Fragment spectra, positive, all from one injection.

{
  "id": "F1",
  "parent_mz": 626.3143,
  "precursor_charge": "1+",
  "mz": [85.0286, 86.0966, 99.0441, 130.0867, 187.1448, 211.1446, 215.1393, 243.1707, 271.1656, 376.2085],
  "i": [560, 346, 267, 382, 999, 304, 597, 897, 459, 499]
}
By mass alone: 130.0867 C6H12NO2+, 99.0441 C5H7O2+, 86.0966 C5H12N+, 85.0286 C4H5O2+. Commonly read as 86.0966 (leucine or isoleucine immonium), though other structures fit. Formula: undetermined. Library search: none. RT 0.9 min.

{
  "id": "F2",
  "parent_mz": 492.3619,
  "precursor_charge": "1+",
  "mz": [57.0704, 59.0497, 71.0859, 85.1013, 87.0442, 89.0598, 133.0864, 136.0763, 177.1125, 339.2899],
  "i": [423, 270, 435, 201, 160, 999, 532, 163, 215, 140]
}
By mass alone: 136.0763 C8H10NO+, 133.0864 C6H13O3+, 89.0598 C4H9O2+, 87.0442 C4H7O2+, 85.1013 C6H13+, 71.0859 C5H11+, 59.0497 C3H7O+, 57.0704 C4H9+. Commonly read as 136.0763 (tyrosine immonium), 133.0864 (polyethylene glycol unit), 89.0598 (polyethylene glycol unit), though other structures fit. Formula: undetermined. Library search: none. RT 5.4 min.

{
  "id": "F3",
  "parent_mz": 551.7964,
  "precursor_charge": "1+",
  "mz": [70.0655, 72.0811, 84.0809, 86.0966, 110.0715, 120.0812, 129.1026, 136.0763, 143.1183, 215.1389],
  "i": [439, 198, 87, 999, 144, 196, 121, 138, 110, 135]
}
By mass alone: 143.1183 C7H15N2O+, 136.0763 C8H10NO+, 129.1026 C6H13N2O+, 120.0812 C8H10N+, 110.0715 C5H8N3+, 86.0966 C5H12N+, 84.0809 C5H10N+, 72.0811 C4H10N+, 70.0655 C4H8N+. Commonly read as 120.0812 (phenylalanine immonium), 86.0966 (leucine or isoleucine immonium), 70.0655 (proline immonium), though other structures fit. Formula: undetermined. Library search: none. RT 2.3 min.

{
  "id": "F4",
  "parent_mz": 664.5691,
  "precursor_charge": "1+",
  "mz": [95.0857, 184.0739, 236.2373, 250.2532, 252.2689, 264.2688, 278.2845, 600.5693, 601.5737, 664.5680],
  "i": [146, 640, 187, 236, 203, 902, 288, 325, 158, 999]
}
By mass alone: 95.0857 C7H11+. Formula: undetermined. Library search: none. RT 7.3 min.

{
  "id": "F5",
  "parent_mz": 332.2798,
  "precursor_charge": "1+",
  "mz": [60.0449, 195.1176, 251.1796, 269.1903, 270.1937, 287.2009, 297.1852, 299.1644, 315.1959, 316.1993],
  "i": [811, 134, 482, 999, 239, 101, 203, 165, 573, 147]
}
Tentative composition C18H38NO4+. Another ion of the same compound would help confirm this. Much of the strong signal is not assigned to this ion. RT 3.9 min.

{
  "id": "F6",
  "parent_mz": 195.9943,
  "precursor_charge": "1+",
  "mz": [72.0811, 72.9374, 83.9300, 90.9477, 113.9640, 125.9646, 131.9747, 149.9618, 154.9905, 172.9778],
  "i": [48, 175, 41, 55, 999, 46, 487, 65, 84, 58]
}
Reads as inorganic or metal-containing ion. Estimated probability 0.80. RT 1.5 min.

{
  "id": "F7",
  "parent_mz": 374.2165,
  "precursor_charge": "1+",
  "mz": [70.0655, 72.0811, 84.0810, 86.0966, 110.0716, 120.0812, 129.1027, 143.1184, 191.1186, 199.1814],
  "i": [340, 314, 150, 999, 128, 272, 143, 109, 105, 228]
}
By mass alone: 143.1184 C7H15N2O+, 129.1027 C6H13N2O+, 120.0812 C8H10N+, 110.0716 C5H8N3+, 86.0966 C5H12N+, 84.0810 C5H10N+, 72.0811 C4H10N+, 70.0655 C4H8N+. Commonly read as 120.0812 (phenylalanine immonium), 86.0966 (leucine or isoleucine immonium), 70.0655 (proline immonium), though other structures fit. Formula candidates: C18H32NO7+ 0.09. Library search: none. RT 1.6 min.

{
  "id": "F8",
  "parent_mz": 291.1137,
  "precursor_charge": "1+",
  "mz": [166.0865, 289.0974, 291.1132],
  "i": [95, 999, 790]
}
Formula candidates: C18H15N2O2+ 0.27. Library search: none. RT 3.7 min.

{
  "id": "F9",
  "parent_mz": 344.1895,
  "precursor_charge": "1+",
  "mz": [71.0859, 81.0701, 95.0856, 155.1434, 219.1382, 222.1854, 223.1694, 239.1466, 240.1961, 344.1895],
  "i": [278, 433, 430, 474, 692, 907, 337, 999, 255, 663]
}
Ion C17H30NO4S+, likely [M+H]+ of C17H29NO4S; structure open. This scan alone may not settle the call. Estimated probability 0.73. RT 4.1 min.
Peak assignments: 71.0859 = C5H11+; 81.0701 = C6H9+; 95.0856 = C7H11+; 155.1434 = C10H19O+; 219.1382 = C14H19O2+; 222.1854 = C14H24NO+; 223.1694 = C14H23O2+; 239.1466 = C14H23OS+; 240.1961 = C14H26NO2+; 344.1895 = C17H30NO4S+ precursor

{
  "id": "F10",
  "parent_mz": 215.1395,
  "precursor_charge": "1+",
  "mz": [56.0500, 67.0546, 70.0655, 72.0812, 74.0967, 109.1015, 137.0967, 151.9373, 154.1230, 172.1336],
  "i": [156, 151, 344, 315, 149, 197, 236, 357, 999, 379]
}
Tentative composition C10H19N2O3+. Estimated probability 0.66. RT 2.2 min.
Peak assignments: 56.0500 = C3H6N+; 67.0546 = C5H7+; 70.0655 = C4H8N+; 72.0812 = C4H10N+; 74.0967 = C4H12N+; 109.1015 = C8H13+; 137.0967 = C9H13O+ loss of CH6N2O2; 154.1230 = C9H16NO+ loss of CH3NO2; 172.1336 = C9H18NO2+ loss of HNCO
Chance of each structure for C10H18N2O3 [M+H]+: 11% Dethiobiotin, CC1NC(=O)NC1CCCCCC(=O)O; 89% none of these

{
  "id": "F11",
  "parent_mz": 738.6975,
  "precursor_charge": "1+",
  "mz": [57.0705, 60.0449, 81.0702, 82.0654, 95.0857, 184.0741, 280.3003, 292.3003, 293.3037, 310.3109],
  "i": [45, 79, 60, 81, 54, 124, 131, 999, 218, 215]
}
A weak lead: Cer 46:1;O4, C46H91NO5, [M+H]+. Estimated probability 0.60. RT 6.5 min.
Peak assignments: 57.0705 = C4H9+; 60.0449 = C2H6NO+; 81.0702 = C6H9+; 82.0654 = C5H8N+; 95.0857 = C7H11+; 184.0741 = C9H12O4+•; 280.3003 = C19H38N+; 292.3003 = C20H38N+; 310.3109 = C20H40NO+

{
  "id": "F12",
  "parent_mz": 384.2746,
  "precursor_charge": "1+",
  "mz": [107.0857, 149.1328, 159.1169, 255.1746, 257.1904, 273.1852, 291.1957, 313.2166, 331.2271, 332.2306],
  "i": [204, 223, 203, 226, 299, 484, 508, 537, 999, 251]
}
Ion C21H38NO5+, likely [M+NH4]+ of C21H34O5; structure open. Class: Steroids and steroid derivatives. Estimated probability 0.82. RT 3.8 min.
Peak assignments: 107.0857 = C8H11+; 149.1328 = C11H17+; 159.1169 = C12H15+; 255.1746 = C18H23O+; 257.1904 = C18H25O+; 273.1852 = C18H25O2+; 291.1957 = C18H27O3+ loss of C3H11NO2; 313.2166 = C21H29O2+ loss of H9NO3; 331.2271 = C21H31O3+ loss of 2 H2O + NH3
Chance of each structure for C21H34O5 [M+NH4]+: 12% CC12CCC(O)CC1CCC1C2C(O)CC2(C)C1CCC2(O)C(=O)CO; 88% none of these

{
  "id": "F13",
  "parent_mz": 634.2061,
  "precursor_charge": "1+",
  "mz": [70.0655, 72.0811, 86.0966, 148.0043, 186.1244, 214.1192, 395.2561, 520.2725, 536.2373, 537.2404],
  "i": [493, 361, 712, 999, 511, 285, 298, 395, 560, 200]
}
By mass alone: 86.0966 C5H12N+, 72.0811 C4H10N+, 70.0655 C4H8N+. Commonly read as 86.0966 (leucine or isoleucine immonium), 70.0655 (proline immonium), though other structures fit. Formula: undetermined. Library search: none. RT 3.0 min.

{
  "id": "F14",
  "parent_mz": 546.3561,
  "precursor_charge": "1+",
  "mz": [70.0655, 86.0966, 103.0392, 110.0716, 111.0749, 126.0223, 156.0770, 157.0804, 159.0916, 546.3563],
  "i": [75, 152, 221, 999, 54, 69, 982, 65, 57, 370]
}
[M+H]+ of C30H47N3O6; best candidate, uncertain: CC(CCC(=O)O)C1CCC2C3C(O)CC4CC(NC(Cc5cnc[nH]5)C(=O)O)CCC4(C)C3CC(O)C12C. Class: Carboxylic acids and derivatives. Estimated probability 0.56. RT 3.0 min.
Peak assignments: 70.0655 = C4H8N+; 86.0966 = C5H12N+; 103.0392 = C4H7O3+; 110.0716 = C5H8N3+; 156.0770 = C6H10N3O2+; 159.0916 = C10H11N2+; 546.3563 = C30H48N3O6+ precursor
Chance of each structure for C30H47N3O6 [M+H]+: 56% CC(CCC(=O)O)C1CCC2C3C(O)CC4CC(NC(Cc5cnc[nH]5)C(=O)O)CCC4(C)C3CC(O)C12C; 44% none of these

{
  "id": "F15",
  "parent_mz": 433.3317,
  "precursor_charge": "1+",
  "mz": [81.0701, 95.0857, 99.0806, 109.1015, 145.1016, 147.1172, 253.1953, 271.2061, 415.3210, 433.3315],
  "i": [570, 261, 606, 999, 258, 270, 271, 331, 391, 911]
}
Neutral losses: H2O to 415.3210. By mass alone: 147.1172 C11H15+, 145.1016 C11H13+, 109.1015 C8H13+, 99.0806 C6H11O+, 95.0857 C7H11+, 81.0701 C6H9+. Formula: undetermined. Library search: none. RT 3.1 min.

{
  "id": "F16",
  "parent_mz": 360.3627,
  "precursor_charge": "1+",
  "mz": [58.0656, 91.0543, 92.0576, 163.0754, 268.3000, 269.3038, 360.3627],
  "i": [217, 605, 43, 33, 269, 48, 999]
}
[M]+ of C25H46N; a weak lead is Cetalkonium, CCCCCCCCCCCCCCCC[N+](C)(C)Cc1ccccc1 or something close to it. Class: Benzene and substituted derivatives. Estimated probability 0.55. RT 7.5 min.
Peak assignments: 58.0656 = C3H8N+; 91.0543 = C7H7+; 268.3000 = C18H38N+ loss of C7H8; 360.3627 = C25H46N+ precursor
Chance of each structure for C25H46N [M]+: 55% Cetalkonium, CCCCCCCCCCCCCCCC[N+](C)(C)Cc1ccccc1; 45% none of these

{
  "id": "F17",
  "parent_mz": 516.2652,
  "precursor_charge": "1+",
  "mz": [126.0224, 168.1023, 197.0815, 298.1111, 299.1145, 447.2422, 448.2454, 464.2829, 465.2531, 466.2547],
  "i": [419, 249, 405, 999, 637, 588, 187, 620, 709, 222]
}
Formula: undetermined. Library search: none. RT 4.4 min.

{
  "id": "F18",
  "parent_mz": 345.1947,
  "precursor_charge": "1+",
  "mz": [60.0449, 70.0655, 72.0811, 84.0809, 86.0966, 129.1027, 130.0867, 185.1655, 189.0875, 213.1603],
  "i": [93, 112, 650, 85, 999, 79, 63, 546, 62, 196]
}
By mass alone: 130.0867 C6H12NO2+, 129.1027 C6H13N2O+, 86.0966 C5H12N+, 84.0809 C5H10N+, 72.0811 C4H10N+, 70.0655 C4H8N+, 60.0449 C2H6NO+. Commonly read as 86.0966 (leucine or isoleucine immonium), though other structures fit. Formula: undetermined. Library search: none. RT 0.6 min.

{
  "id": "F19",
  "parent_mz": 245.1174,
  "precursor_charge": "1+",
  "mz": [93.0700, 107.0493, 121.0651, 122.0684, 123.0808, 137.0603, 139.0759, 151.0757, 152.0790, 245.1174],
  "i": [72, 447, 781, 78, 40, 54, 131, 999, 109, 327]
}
Likely Batatasin IV, COc1cc(O)cc(CCc2ccccc2O)c1 or a close isomer (C15H16O3, [M+H]+). Class: Stilbenes. Estimated probability 0.85. RT 3.8 min.
Peak assignments: 93.0700 = C7H9+; 107.0493 = C7H7O+; 121.0651 = C8H9O+; 137.0603 = C8H9O2+; 139.0759 = C8H11O2+; 151.0757 = C9H11O2+ loss of C6H6O; 245.1174 = C15H17O3+ precursor
Chance of each structure for C15H16O3 [M+H]+: 42% Batatasin IV, COc1cc(O)cc(CCc2ccccc2O)c1; 23% COc1cc(O)cc(CCc2ccc(O)cc2)c1; 9% batatasin III, COc1cc(O)cc(CCc2cccc(O)c2)c1; 26% none of these

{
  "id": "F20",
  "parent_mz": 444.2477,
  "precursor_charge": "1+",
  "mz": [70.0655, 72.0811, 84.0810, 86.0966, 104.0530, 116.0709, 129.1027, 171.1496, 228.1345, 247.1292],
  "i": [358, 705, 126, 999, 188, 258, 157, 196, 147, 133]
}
By mass alone: 171.1496 C9H19N2O+, 129.1027 C6H13N2O+, 116.0709 C5H10NO2+, 86.0966 C5H12N+, 84.0810 C5H10N+, 72.0811 C4H10N+, 70.0655 C4H8N+. Commonly read as 86.0966 (leucine or isoleucine immonium), 70.0655 (proline immonium), though other structures fit. Formula: undetermined. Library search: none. RT 1.8 min.

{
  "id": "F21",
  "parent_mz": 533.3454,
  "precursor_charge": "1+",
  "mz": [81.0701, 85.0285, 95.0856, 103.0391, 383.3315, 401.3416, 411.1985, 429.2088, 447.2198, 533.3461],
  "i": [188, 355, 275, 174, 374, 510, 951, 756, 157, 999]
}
By mass alone: 103.0391 C4H7O3+, 95.0856 C7H11+, 85.0285 C4H5O2+, 81.0701 C6H9+. Formula: undetermined. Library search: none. RT 4.6 min.

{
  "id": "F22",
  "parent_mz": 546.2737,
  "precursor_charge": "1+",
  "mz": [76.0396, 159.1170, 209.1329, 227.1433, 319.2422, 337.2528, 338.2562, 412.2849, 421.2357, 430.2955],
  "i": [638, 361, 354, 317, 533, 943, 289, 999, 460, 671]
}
Ion formula C26H44NO9S+; adduct and structure open. Class: Steroids and steroid derivatives. Estimated probability 0.99. RT 3.4 min.
Peak assignments: 76.0396 = C2H6NO2+; 159.1170 = C12H15+; 209.1329 = C16H17+; 227.1433 = C16H19O+; 319.2422 = C24H31+; 337.2528 = C24H33O+

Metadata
Source: Mus musculus
MS platform: Q-Exactive
Preparation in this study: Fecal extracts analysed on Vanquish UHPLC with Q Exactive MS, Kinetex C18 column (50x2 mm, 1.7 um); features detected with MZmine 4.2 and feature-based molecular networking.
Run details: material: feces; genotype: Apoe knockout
Dataset: ApoEKO IHC mousegut
